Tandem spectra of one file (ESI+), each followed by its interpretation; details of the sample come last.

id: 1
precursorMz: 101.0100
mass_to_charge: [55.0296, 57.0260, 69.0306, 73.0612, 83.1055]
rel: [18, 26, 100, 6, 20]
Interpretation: Likely inorganic or metal-containing ion. A better scan would help confirm this. Confidence 0.78. Retention 1.5 min.

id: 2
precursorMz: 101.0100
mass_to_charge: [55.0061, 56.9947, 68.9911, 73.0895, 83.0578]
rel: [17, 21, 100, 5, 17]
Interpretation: Likely inorganic or metal-containing ion. A better scan would help confirm this. Confidence 0.78. Retention 1.5 min.

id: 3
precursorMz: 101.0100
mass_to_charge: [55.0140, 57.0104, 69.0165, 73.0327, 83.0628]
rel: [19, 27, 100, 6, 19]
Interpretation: Likely inorganic or metal-containing ion. A better scan would help confirm this. Confidence 0.74. Retention 1.5 min.

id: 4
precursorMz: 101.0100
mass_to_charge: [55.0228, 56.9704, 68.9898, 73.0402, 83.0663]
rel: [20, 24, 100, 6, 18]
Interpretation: Likely inorganic or metal-containing ion. A better scan would help confirm this. Confidence 0.78. Retention 1.5 min.

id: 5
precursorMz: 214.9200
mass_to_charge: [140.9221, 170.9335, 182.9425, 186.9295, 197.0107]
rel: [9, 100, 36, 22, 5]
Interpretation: Likely inorganic or metal-containing ion. A better scan would help confirm this. Confidence 0.78. Retention 1.5 min.

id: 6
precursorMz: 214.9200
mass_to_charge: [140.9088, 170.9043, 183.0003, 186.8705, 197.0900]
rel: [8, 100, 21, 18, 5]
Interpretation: Likely inorganic or metal-containing ion. Confidence 0.65. Retention 1.6 min.

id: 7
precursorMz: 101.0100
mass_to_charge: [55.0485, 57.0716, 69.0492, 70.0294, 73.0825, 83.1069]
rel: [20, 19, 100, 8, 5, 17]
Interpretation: Likely inorganic or metal-containing ion. A better scan would help confirm this. Confidence 0.78. Retention 1.6 min.

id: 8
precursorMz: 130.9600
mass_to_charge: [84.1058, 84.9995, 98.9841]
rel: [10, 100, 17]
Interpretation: Likely inorganic or metal-containing ion. A better scan would help confirm this. Confidence 0.78. Retention 1.6 min.

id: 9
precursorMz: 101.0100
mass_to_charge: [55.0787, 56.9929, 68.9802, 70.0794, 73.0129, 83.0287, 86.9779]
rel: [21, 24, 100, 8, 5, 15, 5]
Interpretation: Likely inorganic or metal-containing ion. A better scan would help confirm this. Confidence 0.78. Retention 1.6 min.

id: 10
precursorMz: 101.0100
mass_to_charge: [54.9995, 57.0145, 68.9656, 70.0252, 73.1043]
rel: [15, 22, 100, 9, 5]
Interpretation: Likely inorganic or metal-containing ion. A better scan would help confirm this. Confidence 0.78. Retention 1.6 min.

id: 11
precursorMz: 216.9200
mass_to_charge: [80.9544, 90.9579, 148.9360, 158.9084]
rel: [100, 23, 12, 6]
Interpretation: Likely inorganic or metal-containing ion. Confidence 0.80. Retention 1.7 min.

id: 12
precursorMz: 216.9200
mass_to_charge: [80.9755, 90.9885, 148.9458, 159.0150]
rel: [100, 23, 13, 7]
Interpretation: Likely inorganic or metal-containing ion. Confidence 0.65. Retention 1.7 min.

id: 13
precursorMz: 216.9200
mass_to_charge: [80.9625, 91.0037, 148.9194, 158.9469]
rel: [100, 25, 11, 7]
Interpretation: Likely inorganic or metal-containing ion. Confidence 0.80. Retention 1.8 min.

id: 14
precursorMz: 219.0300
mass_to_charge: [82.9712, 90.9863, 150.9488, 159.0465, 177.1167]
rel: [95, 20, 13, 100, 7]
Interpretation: Likely inorganic or metal-containing ion. A better scan would help confirm this. Confidence 0.78. Retention 1.8 min.

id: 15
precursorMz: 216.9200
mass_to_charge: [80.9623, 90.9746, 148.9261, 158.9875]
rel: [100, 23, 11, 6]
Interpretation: Likely inorganic or metal-containing ion. Confidence 0.80. Retention 1.8 min.

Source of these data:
Source: Homo sapiens
Acquired on: LTQ Orbitrap Velos (Thermo Scientific)
Sample: material: maternal plasma
Study: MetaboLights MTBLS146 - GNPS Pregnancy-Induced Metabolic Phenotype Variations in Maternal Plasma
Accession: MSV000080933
